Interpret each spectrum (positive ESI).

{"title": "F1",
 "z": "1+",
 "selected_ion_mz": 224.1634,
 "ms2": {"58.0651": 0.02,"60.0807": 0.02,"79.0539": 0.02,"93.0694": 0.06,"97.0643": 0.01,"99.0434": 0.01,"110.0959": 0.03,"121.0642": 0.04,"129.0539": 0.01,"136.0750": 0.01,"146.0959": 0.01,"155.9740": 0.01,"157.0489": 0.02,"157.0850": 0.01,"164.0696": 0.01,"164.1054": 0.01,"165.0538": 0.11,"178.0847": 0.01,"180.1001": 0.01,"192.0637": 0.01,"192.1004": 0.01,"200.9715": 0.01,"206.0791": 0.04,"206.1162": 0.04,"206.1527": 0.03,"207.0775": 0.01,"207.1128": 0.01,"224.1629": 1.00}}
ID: Best ion formula, uncertain: C13H22NO2+. The call may need more than this one scan. Elutes at 119 s.

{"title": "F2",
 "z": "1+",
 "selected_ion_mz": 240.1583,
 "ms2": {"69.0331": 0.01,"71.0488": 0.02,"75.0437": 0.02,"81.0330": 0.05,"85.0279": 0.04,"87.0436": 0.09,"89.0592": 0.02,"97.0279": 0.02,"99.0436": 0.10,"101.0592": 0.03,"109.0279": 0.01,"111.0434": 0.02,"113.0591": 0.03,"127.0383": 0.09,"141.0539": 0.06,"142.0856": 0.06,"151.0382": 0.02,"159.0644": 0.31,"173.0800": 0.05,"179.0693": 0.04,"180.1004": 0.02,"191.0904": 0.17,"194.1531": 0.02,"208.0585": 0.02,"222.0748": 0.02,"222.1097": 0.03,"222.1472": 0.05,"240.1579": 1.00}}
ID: Ion formula C13H22NO3+; adduct and structure open. Elutes at 120 s.

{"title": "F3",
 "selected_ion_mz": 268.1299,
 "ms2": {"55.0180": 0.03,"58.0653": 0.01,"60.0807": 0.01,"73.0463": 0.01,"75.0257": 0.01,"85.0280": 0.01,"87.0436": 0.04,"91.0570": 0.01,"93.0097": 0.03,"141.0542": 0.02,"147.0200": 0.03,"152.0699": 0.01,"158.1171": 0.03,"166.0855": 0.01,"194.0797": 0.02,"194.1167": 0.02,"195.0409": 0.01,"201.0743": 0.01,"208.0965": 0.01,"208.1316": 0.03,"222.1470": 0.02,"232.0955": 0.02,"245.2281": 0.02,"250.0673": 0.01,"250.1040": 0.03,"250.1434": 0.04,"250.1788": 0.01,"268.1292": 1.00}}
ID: Fragments with one fitting formula: 166.0855 C9H12NO2+, 158.1171 C8H16NO2+, 152.0699 C8H10NO2+, 141.0542 C7H9O3+, 87.0436 C4H7O2+, 85.0280 C4H5O2+, 60.0807 C3H10N+, 55.0180 C3H3O+. Commonly read as 85.0280 (the acylcarnitine marker), though other structures fit. No confident formula. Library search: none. Elutes at 122 s.

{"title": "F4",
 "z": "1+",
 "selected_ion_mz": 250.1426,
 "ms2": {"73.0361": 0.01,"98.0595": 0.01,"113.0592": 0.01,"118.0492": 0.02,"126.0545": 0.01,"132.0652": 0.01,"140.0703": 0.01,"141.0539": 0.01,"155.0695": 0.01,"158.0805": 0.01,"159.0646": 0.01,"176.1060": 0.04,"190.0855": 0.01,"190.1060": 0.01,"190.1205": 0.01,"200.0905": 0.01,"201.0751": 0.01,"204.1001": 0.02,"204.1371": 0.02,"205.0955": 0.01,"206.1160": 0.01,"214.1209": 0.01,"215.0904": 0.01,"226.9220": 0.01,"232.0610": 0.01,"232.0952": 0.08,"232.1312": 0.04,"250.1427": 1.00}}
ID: Ion formula C14H20NO3+; adduct and structure open. Elutes at 122 s.
Fragment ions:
- 98.0595 C5H8NO+
- 113.0592 C6H9O2+
- 118.0492 C4H8NO3+
- 126.0545 C6H8NO2+
- 132.0652 C5H10NO3+
- 140.0703 C7H10NO2+
- 141.0539 C7H9O3+
- 155.0695 C8H11O3+ (C6H9N lost)
- 158.0805 C7H12NO3+ (C7H8 lost)
- 176.1060 C11H14NO+ (C3H6O2 lost)
- 190.0855 C11H12NO2+ (C3H8O lost)
- 204.1001 C12H14NO2+ (C2H6O lost)
- 204.1371 C13H18NO+ (CH2O2 lost)
- 206.1160 C12H16NO2+ (C2H4O lost)
- 214.1209 C14H16NO+ (2 H2O lost)
- 232.1312 C14H18NO2+ (H2O lost)
- 250.1427 C14H20NO3+ precursor

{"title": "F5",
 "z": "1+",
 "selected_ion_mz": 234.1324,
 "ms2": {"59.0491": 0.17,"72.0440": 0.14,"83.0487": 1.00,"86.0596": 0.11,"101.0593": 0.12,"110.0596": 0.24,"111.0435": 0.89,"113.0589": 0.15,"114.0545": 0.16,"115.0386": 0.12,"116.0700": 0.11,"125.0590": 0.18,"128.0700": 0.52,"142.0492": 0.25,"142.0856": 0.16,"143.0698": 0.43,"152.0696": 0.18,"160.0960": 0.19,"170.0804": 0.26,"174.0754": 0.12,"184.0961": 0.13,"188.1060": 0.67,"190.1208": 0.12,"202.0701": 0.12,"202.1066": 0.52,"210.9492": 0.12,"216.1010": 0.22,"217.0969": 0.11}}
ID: Best ion formula, uncertain: C10H20NO5+. Elutes at 123 s.
Fragment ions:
- 59.0491 C3H7O+
- 72.0440 C3H6NO+
- 83.0487 C5H7O+
- 86.0596 C4H8NO+
- 101.0593 C5H9O2+
- 110.0596 C6H8NO+
- 111.0435 C6H7O2+
- 113.0589 C6H9O2+
- 114.0545 C5H8NO2+
- 115.0386 C5H7O3+
- 116.0700 C5H10NO2+
- 125.0590 C7H9O2+
- 128.0700 C6H10NO2+
- 142.0856 C7H12NO2+ (C3H8O3 lost)
- 143.0698 C7H11O3+ (C3H9NO2 lost)
- 152.0696 C8H10NO2+ (C2H10O3 lost)
- 160.0960 C7H14NO3+ (C3H6O2 lost)
- 170.0804 C8H12NO3+ (C2H8O2 lost)
- 174.0754 C7H12NO4+ (C3H8O lost)
- 184.0961 C9H14NO3+ (CH6O2 lost)
- 202.1066 C9H16NO4+ (CH4O lost)

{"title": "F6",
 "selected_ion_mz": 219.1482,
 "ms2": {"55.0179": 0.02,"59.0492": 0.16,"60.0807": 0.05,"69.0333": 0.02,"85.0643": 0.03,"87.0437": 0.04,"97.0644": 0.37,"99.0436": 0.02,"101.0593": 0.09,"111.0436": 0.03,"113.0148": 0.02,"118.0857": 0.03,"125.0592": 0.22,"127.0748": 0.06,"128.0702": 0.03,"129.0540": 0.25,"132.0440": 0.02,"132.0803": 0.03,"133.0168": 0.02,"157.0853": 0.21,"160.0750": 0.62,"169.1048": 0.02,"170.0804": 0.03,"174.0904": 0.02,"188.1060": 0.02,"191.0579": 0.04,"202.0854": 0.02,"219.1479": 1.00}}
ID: C13H19N2O+; most likely C13H18N2O as [M+H]+. No structure assigned. Elutes at 123 s.
Fragment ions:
- 59.0492 C3H7O+
- 60.0807 C3H10N+
- 85.0643 C5H9O+
- 97.0644 C6H9O+
- 132.0803 C9H10N+ (C4H9NO lost)
- 160.0750 C10H10NO+ (C3H9N lost)
- 219.1479 C13H19N2O+ precursor

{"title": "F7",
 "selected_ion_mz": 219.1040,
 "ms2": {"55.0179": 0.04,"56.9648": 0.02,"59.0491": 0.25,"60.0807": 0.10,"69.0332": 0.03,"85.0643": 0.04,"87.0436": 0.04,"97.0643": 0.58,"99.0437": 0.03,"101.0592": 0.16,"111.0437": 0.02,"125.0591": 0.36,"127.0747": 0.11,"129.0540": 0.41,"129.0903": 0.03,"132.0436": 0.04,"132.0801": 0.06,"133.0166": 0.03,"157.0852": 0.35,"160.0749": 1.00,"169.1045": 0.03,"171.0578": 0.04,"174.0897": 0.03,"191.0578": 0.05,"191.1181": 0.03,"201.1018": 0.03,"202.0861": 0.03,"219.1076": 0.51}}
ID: Best ion formula, uncertain: C10H19O3S+. The call may need more than this one scan. Elutes at 124 s.
Fragment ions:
- 55.0179 C3H3O+
- 59.0491 C3H7O+
- 85.0643 C5H9O+
- 87.0436 C4H7O2+
- 97.0643 C6H9O+
- 101.0592 C5H9O2+
- 125.0591 C7H9O2+ (C3H10OS lost)
- 127.0747 C7H11O2+ (C3H8OS lost)
- 129.0540 C6H9O3+ (C4H10S lost)
- 157.0852 C8H13O3+ (C2H6S lost)

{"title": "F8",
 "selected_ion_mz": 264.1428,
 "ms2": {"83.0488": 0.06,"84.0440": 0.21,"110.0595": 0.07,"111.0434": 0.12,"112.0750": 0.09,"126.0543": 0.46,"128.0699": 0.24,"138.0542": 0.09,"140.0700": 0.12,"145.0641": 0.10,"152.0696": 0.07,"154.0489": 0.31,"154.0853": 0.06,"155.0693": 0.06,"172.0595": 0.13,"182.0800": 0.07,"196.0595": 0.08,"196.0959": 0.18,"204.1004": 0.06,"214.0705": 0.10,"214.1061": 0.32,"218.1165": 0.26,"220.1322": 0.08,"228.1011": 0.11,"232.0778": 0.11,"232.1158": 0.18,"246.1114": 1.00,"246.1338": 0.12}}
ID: Best ion formula, uncertain: C11H22NO6+. Elutes at 127 s.

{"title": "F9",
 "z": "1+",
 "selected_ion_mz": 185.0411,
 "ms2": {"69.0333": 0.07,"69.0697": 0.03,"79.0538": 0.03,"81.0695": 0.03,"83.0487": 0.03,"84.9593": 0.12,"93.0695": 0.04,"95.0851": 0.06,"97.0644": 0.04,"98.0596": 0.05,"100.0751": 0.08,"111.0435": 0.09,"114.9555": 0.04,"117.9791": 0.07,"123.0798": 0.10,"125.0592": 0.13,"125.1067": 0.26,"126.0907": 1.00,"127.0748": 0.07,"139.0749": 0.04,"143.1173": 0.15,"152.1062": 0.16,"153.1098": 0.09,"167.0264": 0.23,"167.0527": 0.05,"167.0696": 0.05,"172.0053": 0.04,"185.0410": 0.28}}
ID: Best ion formula, uncertain: C6H10NaO5+. Some main peaks are unassigned, so the spectrum may be mixed. Elutes at 128 s.

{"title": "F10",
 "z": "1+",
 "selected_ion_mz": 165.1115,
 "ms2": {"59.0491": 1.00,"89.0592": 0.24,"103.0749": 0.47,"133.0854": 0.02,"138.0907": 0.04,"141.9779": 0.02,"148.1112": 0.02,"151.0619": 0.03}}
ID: Likely Triethylene glycol monomethyl ether, COCCOCCOCCO (C7H16O4, [M+H]+). Class: Organooxygen compounds. Elutes at 129 s.
Possible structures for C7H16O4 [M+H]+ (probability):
- 74% Triethylene glycol monomethyl ether, COCCOCCOCCO
- 26% other
Fragment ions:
- 59.0491 C3H7O+
- 89.0592 C4H9O2+ (C3H8O2 lost)
- 103.0749 C5H11O2+ (*CCOCCOC)

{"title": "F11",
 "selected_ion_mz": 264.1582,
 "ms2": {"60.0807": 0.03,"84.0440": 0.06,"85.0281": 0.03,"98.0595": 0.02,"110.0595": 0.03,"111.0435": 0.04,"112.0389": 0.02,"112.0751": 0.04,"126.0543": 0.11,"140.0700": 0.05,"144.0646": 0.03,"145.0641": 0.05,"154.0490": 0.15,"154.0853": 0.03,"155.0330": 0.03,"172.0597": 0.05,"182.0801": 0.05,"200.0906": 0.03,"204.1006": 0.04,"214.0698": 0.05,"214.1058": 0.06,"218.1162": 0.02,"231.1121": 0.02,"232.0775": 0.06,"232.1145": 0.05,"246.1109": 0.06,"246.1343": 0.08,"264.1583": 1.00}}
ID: Best ion formula, uncertain: C15H22NO3+. Elutes at 131 s.
Fragment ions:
- 60.0807 C3H10N+
- 84.0440 C4H6NO+
- 85.0281 C4H5O2+
- 98.0595 C5H8NO+
- 110.0595 C6H8NO+
- 111.0435 C6H7O2+
- 112.0389 C5H6NO2+
- 112.0751 C6H10NO+
- 126.0543 C6H8NO2+
- 140.0700 C7H10NO2+
- 144.0646 C6H10NO3+
- 145.0641 C10H9O+
- 154.0490 C7H8NO3+
- 154.0853 C8H12NO2+
- 182.0801 C9H12NO3+ (C6H10 lost)
- 204.1006 C12H14NO2+ (C3H8O lost)
- 218.1162 C13H16NO2+ (C2H6O lost)
- 264.1583 C15H22NO3+ precursor

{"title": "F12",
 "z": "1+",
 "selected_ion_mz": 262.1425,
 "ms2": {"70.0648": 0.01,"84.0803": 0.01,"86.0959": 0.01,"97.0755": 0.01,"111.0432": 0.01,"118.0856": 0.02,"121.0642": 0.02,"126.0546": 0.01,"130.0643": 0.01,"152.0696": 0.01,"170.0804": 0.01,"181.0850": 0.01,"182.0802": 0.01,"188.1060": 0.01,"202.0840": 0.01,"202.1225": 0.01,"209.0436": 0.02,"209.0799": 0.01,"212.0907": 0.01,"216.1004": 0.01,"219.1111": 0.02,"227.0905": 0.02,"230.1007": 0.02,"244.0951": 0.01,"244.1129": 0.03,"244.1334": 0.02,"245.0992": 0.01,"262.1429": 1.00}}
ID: Best ion formula, uncertain: C15H20NO3+. Elutes at 134 s.
Fragment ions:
- 70.0648 C4H8N+
- 84.0803 C5H10N+
- 86.0959 C5H12N+
- 111.0432 C6H7O2+
- 118.0856 C5H12NO2+
- 121.0642 C8H9O+
- 126.0546 C6H8NO2+
- 130.0643 C9H8N+
- 152.0696 C8H10NO2+
- 170.0804 C8H12NO3+ (C7H8 lost)
- 181.0850 C10H13O3+ (C5H7N lost)
- 182.0802 C9H12NO3+ (C6H8 lost)
- 188.1060 C12H14NO+ (C3H6O2 lost)
- 202.1225 C13H16NO+ (C2H4O2 lost)
- 216.1004 C13H14NO2+ (C2H6O lost)
- 262.1429 C15H20NO3+ precursor

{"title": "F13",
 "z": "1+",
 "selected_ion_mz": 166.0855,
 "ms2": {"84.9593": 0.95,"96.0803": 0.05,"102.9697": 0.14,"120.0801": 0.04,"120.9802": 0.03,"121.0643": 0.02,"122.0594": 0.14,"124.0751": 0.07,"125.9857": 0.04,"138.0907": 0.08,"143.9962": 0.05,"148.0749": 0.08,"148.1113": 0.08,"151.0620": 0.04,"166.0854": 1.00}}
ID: Ion formula C9H12NO2+; adduct and structure open. Elutes at 135 s.

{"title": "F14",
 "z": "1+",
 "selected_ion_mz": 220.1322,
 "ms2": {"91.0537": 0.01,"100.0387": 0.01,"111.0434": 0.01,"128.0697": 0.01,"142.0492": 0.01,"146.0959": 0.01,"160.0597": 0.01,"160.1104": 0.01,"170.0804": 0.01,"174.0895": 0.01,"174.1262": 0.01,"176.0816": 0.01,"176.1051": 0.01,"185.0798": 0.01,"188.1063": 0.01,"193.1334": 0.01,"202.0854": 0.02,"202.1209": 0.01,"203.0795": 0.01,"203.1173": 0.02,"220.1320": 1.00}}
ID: C13H18NO2+; most likely C13H17NO2 as [M+H]+. No structure assigned. A better scan would help confirm this. Elutes at 136 s.
Fragment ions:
- 91.0537 C7H7+
- 100.0387 C4H6NO2+
- 111.0434 C6H7O2+
- 128.0697 C6H10NO2+ (C7H8 lost)
- 146.0959 C10H12N+ (C3H6O2 lost)
- 160.1104 C11H14N+ (C2H4O2 lost)
- 174.0895 C11H12NO+ (C2H6O lost)
- 174.1262 C12H16N+ (CH2O2 lost)
- 176.0816 C11H12O2+•
- 176.1051 C11H14NO+ (C2H4O lost)
- 188.1063 C12H14NO+ (CH4O lost)
- 202.1209 C13H16NO+ (H2O lost)
- 220.1320 C13H18NO2+ precursor

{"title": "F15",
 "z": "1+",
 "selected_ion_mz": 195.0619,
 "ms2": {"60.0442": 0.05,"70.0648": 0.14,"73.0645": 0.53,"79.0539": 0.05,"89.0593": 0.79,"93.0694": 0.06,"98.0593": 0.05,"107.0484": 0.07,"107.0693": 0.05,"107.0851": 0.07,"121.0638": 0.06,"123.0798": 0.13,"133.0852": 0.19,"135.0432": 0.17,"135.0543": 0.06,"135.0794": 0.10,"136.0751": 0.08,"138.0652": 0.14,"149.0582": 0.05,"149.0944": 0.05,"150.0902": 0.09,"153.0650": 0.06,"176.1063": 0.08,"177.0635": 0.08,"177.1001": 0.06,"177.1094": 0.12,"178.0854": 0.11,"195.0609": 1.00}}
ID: Fragments with one fitting formula: 153.0650 C7H9N2O2+, 138.0652 C6H8N3O+, 135.0543 C7H7N2O+, 123.0798 C8H11O+, 107.0693 C4H11O3+, 93.0694 C7H9+, 89.0593 C4H9O2+, 79.0539 C6H7+, 73.0645 C4H9O+, 60.0442 C2H6NO+. Commonly read as 89.0593 (polyethylene glycol unit), though other structures fit. No confident formula. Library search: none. Elutes at 136 s.

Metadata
Listed for the study as a whole: environmental samples, Synechococcus
Instrument: Q Exactive Plus
Preparation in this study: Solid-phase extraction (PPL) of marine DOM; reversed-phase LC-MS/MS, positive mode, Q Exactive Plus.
Study design: Interlaboratory comparison of LC-MS analysis of marine dissolved organic matter and algal extracts. Samples include an algal extract (A), a marine sample (M), and mixtures of the algal extract spiked into M at different amounts, run in triplicate.
Material: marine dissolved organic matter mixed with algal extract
Method: positive mode MS2, Q Exactive Plus
Data set: DOM Inter-Laboratory-LCMS-2021-Lab030
Tags: DOM, Interlab study
MassIVE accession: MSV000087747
